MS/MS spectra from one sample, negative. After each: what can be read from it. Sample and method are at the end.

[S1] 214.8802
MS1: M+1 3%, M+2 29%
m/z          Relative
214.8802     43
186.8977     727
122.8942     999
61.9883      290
Reads as inorganic or metal-containing ion. RT 258 s. Energy setting: 57.

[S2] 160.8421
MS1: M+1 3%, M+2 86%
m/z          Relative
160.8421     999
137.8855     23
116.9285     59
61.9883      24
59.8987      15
Reads as inorganic or metal-containing ion. RT 257 s. Energy setting: 57.

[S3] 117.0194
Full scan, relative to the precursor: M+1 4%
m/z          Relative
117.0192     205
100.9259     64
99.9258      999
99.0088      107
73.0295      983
Likely Succinic acid, O=C(O)CCC(=O)O (C4H6O4, [M-H]-). RT 258 s. Energy setting: 57.
Possible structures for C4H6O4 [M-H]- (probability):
- Succinic acid, O=C(O)CCC(=O)O: 75%
- none of these: 25%
Annotated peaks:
- 73.0295 = C3H5O2- (CO2 lost)
- 99.0088 = C4H3O3- (H2O lost)
- 117.0192 = C4H5O4- (precursor)

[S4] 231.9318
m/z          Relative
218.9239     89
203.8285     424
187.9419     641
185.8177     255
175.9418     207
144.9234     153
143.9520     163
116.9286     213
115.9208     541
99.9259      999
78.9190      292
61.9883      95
Reads as inorganic or metal-containing ion. RT 259 s. Energy setting: 57.

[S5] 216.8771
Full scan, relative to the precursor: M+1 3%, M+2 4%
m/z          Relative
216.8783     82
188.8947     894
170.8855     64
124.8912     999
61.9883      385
Reads as inorganic or metal-containing ion. RT 259 s. Energy setting: 57.

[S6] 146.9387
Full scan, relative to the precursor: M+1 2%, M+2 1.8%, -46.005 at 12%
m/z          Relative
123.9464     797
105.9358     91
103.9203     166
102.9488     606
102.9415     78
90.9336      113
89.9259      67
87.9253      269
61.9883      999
Reads as inorganic or metal-containing ion. RT 258 s. Energy setting: 57.

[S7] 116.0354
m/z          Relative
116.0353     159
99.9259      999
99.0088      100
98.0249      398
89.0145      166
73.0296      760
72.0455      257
Composition C4H6NO3-; not identified further. The spectrum may be mixed. RT 257 s. Energy setting: 57.
Annotated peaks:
- 72.0455 = C3H6NO- (CO2 lost)
- 73.0296 = C3H5O2- (HNCO lost)
- 98.0249 = C4H4NO2- (H2O lost)
- 99.0088 = C4H3O3- (NH3 lost)
- 116.0353 = C4H6NO3- (precursor)

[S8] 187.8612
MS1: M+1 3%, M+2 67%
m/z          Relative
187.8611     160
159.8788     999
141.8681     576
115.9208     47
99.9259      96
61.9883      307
Reads as inorganic or metal-containing ion. RT 258 s. Energy setting: 57.

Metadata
Study organism: Eggerthella lenta
Mass spectrometer: Thermo Q Exactive HF hybrid Orbitrap
Sample: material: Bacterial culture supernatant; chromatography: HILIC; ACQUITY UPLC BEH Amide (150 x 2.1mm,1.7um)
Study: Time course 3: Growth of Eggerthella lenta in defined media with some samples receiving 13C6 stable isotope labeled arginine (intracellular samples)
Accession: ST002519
